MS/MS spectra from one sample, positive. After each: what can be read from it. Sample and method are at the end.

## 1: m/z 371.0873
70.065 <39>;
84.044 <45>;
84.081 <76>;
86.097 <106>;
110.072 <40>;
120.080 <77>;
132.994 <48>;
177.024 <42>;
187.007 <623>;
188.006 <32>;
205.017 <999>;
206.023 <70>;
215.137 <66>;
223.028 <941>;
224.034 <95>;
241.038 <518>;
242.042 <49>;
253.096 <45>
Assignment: Likely metal adduct ion. It comes off at 2.9 min.

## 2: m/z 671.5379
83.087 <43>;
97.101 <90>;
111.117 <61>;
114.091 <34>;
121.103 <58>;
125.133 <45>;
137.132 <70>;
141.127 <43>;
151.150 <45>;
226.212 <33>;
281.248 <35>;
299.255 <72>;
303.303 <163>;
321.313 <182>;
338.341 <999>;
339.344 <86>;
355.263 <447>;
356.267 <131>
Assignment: Tentative composition C39H76O6P+. Much of the strong signal is not assigned to this ion. It comes off at 9.2 min.

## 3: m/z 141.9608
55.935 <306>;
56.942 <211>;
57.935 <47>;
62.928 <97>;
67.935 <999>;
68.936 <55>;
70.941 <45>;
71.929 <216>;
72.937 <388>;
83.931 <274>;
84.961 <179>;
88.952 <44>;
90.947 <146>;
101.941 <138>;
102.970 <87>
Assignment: Likely inorganic or metal-containing ion. It comes off at 12.3 min.

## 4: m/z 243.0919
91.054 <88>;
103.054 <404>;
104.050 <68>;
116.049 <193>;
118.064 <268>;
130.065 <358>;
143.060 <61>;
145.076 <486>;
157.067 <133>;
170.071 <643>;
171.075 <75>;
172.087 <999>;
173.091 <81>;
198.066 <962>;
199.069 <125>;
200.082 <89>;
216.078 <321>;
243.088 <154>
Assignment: Tentative composition C17H11N2+. Possibly formed in the source. Much of the strong signal is not assigned to this ion. It comes off at 3.5 min.

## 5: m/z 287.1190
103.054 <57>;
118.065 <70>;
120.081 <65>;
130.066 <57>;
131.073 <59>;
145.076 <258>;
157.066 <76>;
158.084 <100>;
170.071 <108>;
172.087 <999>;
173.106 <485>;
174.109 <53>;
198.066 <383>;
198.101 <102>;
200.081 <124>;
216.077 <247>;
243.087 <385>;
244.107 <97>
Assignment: C14H15N4O3+; most likely C14H14N4O3 as [M+H]+. No structure assigned. It comes off at 3.0 min.
Candidates for C14H14N4O3 [M+H]+, with the chance of each: 34% 10-(2-hydroxyethyl)-7,8-dimethylbenzo[g]pteridine-2,4-dione, Cc1cc2nc3c(=O)[nH]c(=O)nc-3n(CCO)c2cc1C | 66% something else
Annotated peaks: 103.054 C8H7+ | 118.065 C8H8N+ | 120.081 C8H10N+ | 130.066 C9H8N+ | 145.076 C9H9N2+ | 170.071 C10H8N3+ | 172.087 C10H10N3+ | 173.106 C11H13N2+ | 198.101 C12H12N3+ | 200.081 C11H10N3O+ | 216.077 C11H10N3O2+ | 243.087 C12H11N4O2+ | 244.107 C13H14N3O2+

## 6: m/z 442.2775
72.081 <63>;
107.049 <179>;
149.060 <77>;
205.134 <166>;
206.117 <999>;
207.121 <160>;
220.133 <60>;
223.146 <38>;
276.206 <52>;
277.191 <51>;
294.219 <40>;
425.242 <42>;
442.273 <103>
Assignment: C25H36N3O4+; most likely C25H35N3O4 as [M+H]+. No structure assigned. Likely class: Phenols. It comes off at 3.1 min.
Candidates for C25H35N3O4 [M+H]+, with the chance of each: 11% NCCCCN(CCCNC(=O)CCc1ccc(O)cc1)C(=O)CCc1ccc(O)cc1 (in silico) | 5% O=C(CCc1ccc(O)cc1)NCCCCNCCCNC(=O)CCc1ccc(O)cc1 (in silico) | 84% something else
Annotated peaks: 72.081 C4H10N+ | 107.049 C7H7O+ | 149.060 C9H9O2+ | 205.134 C12H17N2O+ | 206.117 C12H16NO2+ | 220.133 C13H18NO2+ | 276.206 C16H26N3O+ | 425.242 C25H33N2O4+ | 442.273 precursor

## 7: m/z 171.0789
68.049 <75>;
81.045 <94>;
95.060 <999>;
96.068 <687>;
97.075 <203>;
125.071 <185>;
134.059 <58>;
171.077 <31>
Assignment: Tentatively 1-methyl-5-imidazolelactic acid, Cn1cncc1CC(O)C(=O)O (C7H10N2O3, [M+H]+). Likely class: Azoles. It comes off at 0.2 min.
Candidates for C7H10N2O3 [M+H]+, with the chance of each: 63% 1-methyl-5-imidazolelactic acid, Cn1cncc1CC(O)C(=O)O | 7% 2-hydroxy-3-(1-methylimidazol-4-yl)propanoic acid, Cn1cnc(CC(O)C(=O)O)c1 | 30% something else
Annotated peaks: 68.049 C4H6N+ | 81.045 C4H5N2+ | 95.060 C5H7N2+ | 97.075 C5H9N2+ | 125.071 C6H9N2O+ | 171.077 precursor

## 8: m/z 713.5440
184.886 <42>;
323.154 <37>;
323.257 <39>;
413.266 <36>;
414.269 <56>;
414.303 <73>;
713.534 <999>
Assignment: Tentative composition C42H74NaO7+. This ion alone may not settle the call. It comes off at 9.1 min.

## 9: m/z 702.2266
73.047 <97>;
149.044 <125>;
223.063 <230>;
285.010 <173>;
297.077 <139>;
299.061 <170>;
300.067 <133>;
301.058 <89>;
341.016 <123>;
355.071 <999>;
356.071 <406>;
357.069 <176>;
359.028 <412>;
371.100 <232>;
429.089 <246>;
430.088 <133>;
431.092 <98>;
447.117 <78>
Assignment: Likely siloxane background ion. It comes off at 9.5 min.

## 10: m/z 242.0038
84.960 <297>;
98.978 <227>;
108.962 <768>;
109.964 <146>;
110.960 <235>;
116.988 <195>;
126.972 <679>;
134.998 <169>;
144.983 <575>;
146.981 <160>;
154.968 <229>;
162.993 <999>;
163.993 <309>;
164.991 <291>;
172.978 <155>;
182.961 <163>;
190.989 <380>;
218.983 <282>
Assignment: Likely inorganic or metal-containing ion. It comes off at 0.2 min.

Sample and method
Organism or sample type: Homo sapiens
Acquired on: maXis
Preparation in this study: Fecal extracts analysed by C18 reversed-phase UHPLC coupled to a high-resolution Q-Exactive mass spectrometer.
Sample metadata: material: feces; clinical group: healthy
Study: IBD Severity Part 2 Human Samples
